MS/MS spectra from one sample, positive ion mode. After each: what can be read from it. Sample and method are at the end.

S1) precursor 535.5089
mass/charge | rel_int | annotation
95.086 | 33 | C7H11+
97.101 | 100 | C7H13+
107.086 | 6 | C8H11+
109.101 | 28 | C8H13+
111.117 | 47 | C8H15+
121.101 | 15 | C9H13+
123.117 | 14 | C9H15+
125.133 | 8 | C9H17+
135.117 | 14 | C10H15+
137.133 | 10 | C10H17+
149.132 | 8 | C11H17+
219.210 | 12 | C16H27+
237.221 | 11 | C16H29O+
535.511 | 32 | C35H67O3+ (precursor)
Interpretation: Best ion formula, uncertain: C35H67O3+. Confidence 0.58. Elutes at 70.5 min.

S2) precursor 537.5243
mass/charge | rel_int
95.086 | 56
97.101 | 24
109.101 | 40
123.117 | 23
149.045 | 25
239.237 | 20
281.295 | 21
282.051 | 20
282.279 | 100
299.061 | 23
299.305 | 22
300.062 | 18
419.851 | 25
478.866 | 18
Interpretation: Low-mass fragments fit 123.117 C9H15+, 109.101 C8H13+, 97.101 C7H13+, 95.086 C7H11+. Formula: undetermined. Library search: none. Elutes at 70.9 min.

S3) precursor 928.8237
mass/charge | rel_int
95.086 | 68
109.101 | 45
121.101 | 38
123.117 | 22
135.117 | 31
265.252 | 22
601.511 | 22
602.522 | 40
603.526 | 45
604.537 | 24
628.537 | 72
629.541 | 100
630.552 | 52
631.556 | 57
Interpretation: Best ion formula, uncertain: C59H108NO6+. The selected precursor is its M+2 isotope peak. Confidence 0.83. Elutes at 70.2 min.

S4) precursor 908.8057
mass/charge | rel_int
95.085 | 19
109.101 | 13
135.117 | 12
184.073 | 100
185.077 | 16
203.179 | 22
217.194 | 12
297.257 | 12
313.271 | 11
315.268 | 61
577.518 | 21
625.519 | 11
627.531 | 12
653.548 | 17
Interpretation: Low-mass fragments fit 135.117 C10H15+, 109.101 C8H13+, 95.085 C7H11+. Formula: undetermined. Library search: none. Elutes at 70.5 min.

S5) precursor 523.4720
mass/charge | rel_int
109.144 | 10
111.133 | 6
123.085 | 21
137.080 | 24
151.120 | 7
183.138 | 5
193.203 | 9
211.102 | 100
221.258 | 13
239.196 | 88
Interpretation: Composition C33H63O4+; not identified further. A better scan would help confirm this. Elutes at 69.9 min.

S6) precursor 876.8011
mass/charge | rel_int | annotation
549.562 | 3 | 
551.659 | 5 | 
575.576 | 17 | C39H75O2+
577.593 | 100 | C39H77O2+
579.630 | 14 | 
603.610 | 54 | C41H79O2+
605.707 | 7 | 
859.866 | 16 | 
Interpretation: Likely formula C55H102O6 ([M+NH4]+, ion C55H106NO6+). Class: Glycerolipids. A better scan would help confirm this. Confidence 0.91. Elutes at 70.9 min.

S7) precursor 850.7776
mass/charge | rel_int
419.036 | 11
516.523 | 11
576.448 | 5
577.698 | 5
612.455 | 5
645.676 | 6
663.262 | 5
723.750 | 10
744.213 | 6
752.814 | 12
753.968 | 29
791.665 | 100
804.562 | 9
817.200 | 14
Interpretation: Best ion formula, uncertain: C53H102NO6+. The selected precursor is its M+2 isotope peak. Elutes at 70.2 min.

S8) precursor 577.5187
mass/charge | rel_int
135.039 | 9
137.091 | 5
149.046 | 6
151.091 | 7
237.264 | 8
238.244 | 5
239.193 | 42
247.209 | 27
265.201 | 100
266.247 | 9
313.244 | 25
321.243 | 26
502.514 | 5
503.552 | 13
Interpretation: Composition C37H69O4+; not identified further. A better scan would help confirm this. Elutes at 69.9 min.

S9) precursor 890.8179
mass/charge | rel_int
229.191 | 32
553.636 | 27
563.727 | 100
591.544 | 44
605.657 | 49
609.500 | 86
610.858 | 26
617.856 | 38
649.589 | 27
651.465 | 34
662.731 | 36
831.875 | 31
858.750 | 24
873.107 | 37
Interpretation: Best ion formula, uncertain: C56H108NO6+. Elutes at 71.0 min.

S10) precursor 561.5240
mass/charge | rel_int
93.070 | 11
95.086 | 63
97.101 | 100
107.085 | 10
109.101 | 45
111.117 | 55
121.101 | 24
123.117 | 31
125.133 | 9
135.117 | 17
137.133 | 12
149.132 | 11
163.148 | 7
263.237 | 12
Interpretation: Candidate ion formulas, none certain: C37H69O3+, score 0.85. Assuming C37H69O3+: assigned ions: 263.237 C18H31O+, 163.148 C12H19+, 149.132 C11H17+, 137.133 C10H17+, 135.117 C10H15+, 125.133 C9H17+, 123.117 C9H15+, 121.101 C9H13+, 111.117 C8H15+, 109.101 C8H13+, 107.085 C8H11+, 97.101 C7H13+, 95.086 C7H11+, 93.070 C7H9+. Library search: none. Elutes at 70.6 min.

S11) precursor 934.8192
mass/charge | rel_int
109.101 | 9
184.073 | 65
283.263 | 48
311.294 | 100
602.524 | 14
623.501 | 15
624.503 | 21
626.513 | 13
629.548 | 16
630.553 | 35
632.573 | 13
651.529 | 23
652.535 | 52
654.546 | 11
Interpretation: Low-mass fragments fit 109.101 C8H13+. Formula: undetermined. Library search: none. Elutes at 70.8 min.

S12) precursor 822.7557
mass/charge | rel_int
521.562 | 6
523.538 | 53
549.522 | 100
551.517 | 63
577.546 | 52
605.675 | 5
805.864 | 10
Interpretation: Likely formula C51H96O6 ([M+NH4]+, ion C51H100NO6+). Elutes at 70.0 min.

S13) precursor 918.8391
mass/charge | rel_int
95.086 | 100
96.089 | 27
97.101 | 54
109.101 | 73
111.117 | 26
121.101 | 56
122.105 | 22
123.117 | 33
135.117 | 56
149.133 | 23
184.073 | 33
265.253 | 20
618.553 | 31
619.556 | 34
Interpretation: Low-mass fragments fit 149.133 C11H17+, 135.117 C10H15+, 123.117 C9H15+, 121.101 C9H13+, 111.117 C8H15+, 109.101 C8H13+, 97.101 C7H13+, 95.086 C7H11+. Formula: undetermined. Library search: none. Elutes at 71.2 min.

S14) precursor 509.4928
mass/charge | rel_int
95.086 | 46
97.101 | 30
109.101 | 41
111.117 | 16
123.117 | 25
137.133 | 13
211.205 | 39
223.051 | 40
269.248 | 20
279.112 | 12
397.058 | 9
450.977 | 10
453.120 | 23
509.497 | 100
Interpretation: Low-mass fragments fit 137.133 C10H17+, 123.117 C9H15+, 111.117 C8H15+, 109.101 C8H13+, 97.101 C7H13+, 95.086 C7H11+. Formula: undetermined. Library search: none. Elutes at 70.4 min.

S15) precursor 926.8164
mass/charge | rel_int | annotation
269.245 | 4 | 
287.199 | 10 | C19H27O2+
577.699 | 9 | 
579.578 | 7 | 
603.650 | 13 | 
605.588 | 100 | C40H77O3+
625.540 | 25 | C38H73O6+
627.526 | 25 | 
653.696 | 14 | C47H89+
891.850 | 6 | 
909.831 | 93 | 
Interpretation: Best ion formula, uncertain: C59H108NO6+. Elutes at 70.6 min.

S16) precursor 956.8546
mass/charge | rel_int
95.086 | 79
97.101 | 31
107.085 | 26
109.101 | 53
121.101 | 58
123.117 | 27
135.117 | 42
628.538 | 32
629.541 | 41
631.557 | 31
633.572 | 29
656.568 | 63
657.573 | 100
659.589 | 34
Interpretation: Best ion formula, uncertain: C61H112NO6+. The selected precursor is its M+2 isotope peak. Elutes at 71.1 min.

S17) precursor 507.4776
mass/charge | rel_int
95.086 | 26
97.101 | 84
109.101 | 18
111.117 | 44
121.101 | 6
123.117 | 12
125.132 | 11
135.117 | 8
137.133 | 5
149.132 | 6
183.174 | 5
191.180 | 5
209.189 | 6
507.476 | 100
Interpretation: Candidate ion formulas, none certain: C33H63O3+, score 0.86. Assuming C33H63O3+: peaks explained: 209.189 C14H25O+, 191.180 C14H23+, 183.174 C12H23O+, 149.132 C11H17+, 137.133 C10H17+, 135.117 C10H15+, 125.132 C9H17+, 123.117 C9H15+, 121.101 C9H13+, 111.117 C8H15+, 109.101 C8H13+, 97.101 C7H13+, 95.086 C7H11+. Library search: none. Elutes at 70.5 min.

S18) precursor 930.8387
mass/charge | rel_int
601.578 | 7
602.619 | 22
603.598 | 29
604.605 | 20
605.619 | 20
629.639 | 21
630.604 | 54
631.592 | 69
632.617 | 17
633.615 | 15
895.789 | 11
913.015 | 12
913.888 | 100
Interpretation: Best ion formula, uncertain: C59H110NO6+. The selected precursor is its M+2 isotope peak. Elutes at 70.8 min.

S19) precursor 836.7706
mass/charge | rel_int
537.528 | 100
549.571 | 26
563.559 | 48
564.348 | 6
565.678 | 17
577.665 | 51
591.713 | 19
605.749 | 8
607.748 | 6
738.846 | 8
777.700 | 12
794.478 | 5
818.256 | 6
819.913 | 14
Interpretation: Best ion formula, uncertain: C52H102NO6+. Elutes at 70.1 min.

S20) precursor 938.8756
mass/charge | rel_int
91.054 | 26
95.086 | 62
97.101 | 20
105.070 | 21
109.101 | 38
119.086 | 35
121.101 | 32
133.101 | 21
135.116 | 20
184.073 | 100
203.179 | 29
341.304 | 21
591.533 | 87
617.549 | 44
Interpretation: Low-mass fragments fit 133.101 C10H13+, 121.101 C9H13+, 119.086 C9H11+, 109.101 C8H13+, 105.070 C8H9+, 97.101 C7H13+, 95.086 C7H11+, 91.054 C7H7+. Often a marker: 91.054 (benzyl or tropylium); isomers are possible. Formula: undetermined. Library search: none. Elutes at 70.5 min.

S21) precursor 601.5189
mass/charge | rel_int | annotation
93.070 | 21 | C7H9+
95.086 | 84 | C7H11+
97.101 | 27 | C7H13+
107.086 | 20 | C8H11+
109.101 | 59 | C8H13+
121.101 | 46 | C9H13+
123.117 | 34 | C9H15+
135.117 | 40 | C10H15+
137.133 | 16 | C10H17+
149.132 | 23 | C11H17+
163.148 | 14 | C12H19+
263.237 | 26 | C18H31O+
265.253 | 19 | C18H33O+
601.519 | 100 | C39H69O4+ (precursor)
Interpretation: Likely formula C39H70O5 ([M+H-H2O]+, ion C39H69O4+). Confidence 0.85. Elutes at 70.1 min.

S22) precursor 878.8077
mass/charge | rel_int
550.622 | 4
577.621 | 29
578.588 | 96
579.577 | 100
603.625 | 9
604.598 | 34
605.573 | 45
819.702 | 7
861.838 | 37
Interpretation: Best ion formula, uncertain: C55H106NO6+. The selected precursor is its M+2 isotope peak. Elutes at 70.6 min.

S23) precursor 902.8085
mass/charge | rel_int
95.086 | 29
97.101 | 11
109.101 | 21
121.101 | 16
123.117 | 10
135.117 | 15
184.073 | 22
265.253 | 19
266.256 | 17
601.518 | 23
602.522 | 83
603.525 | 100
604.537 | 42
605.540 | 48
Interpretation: Low-mass fragments fit 135.117 C10H15+, 123.117 C9H15+, 121.101 C9H13+, 109.101 C8H13+, 97.101 C7H13+, 95.086 C7H11+. Formula: undetermined. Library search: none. Elutes at 70.0 min.

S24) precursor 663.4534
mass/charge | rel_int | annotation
213.177 | 5 | 
215.189 | 5 | 
241.290 | 8 | C17H37+
377.403 | 10 | 
379.427 | 6 | 
429.446 | 14 | C31H57+
475.304 | 5 | 
551.419 | 16 | 
602.115 | 8 | 
607.392 | 100 | C38H56O4P+ (C4H8 lost)
619.589 | 5 | 
635.173 | 6 | 
641.445 | 8 | 
645.823 | 16 | 
Interpretation: Best ion formula, uncertain: C42H64O4P+. Class: Organic phosphoric acids and derivatives. Confidence 0.75. Elutes at 70.8 min.
Ranked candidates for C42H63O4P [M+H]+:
0.10 Tris(2,4-di-tert-butylphenyl)phosphate, CC(C)(C)c1ccc(OP(=O)(Oc2ccc(C(C)(C)C)cc2C(C)(C)C)Oc2ccc(C(C)(C)C)cc2C(C)(C)C)c(C(C)(C)C)c1
0.90 none of these

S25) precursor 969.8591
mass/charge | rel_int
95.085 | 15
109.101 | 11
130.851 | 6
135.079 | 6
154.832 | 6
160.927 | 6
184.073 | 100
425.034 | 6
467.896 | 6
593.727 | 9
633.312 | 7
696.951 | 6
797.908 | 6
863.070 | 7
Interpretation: Low-mass fragments fit 109.101 C8H13+, 95.085 C7H11+. Formula: undetermined. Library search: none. Elutes at 70.9 min.

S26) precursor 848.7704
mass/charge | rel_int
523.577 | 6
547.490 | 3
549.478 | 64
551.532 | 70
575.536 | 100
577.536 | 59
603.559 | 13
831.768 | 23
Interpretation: Best ion formula, uncertain: C53H102NO6+. Elutes at 70.1 min.

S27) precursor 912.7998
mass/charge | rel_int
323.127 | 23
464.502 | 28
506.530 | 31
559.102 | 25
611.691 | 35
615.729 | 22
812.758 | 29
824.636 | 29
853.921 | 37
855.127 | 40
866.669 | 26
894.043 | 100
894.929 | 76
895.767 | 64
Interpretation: Best ion formula, uncertain: C58H106NO6+. Elutes at 70.0 min.

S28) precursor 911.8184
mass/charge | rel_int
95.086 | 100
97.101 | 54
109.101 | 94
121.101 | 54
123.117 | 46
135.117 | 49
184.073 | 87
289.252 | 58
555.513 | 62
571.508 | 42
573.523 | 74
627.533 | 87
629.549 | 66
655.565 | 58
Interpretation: Low-mass fragments fit 135.117 C10H15+, 123.117 C9H15+, 121.101 C9H13+, 109.101 C8H13+, 97.101 C7H13+, 95.086 C7H11+. Formula: undetermined. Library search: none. Elutes at 71.0 min.

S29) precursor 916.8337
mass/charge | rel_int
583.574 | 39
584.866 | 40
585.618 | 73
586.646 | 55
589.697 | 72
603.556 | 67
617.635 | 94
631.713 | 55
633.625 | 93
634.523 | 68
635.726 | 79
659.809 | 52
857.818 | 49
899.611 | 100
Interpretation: Best ion formula, uncertain: C58H110NO6+. Elutes at 71.1 min.

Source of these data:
Source: Homo sapiens
Acquired on: LTQ Orbitrap Velos
Sample metadata: treatment: pandemic H1N1 influenza virus (Cal04); extract: MPLEx chloroform/methanol, organic phase (lipids); material: cultured lung cells, lipid extract; strain: Calu-3; time: 7 h; method: lipidomics LC-MS/MS, positive mode, C18 column, LTQ Orbitrap Velos
Data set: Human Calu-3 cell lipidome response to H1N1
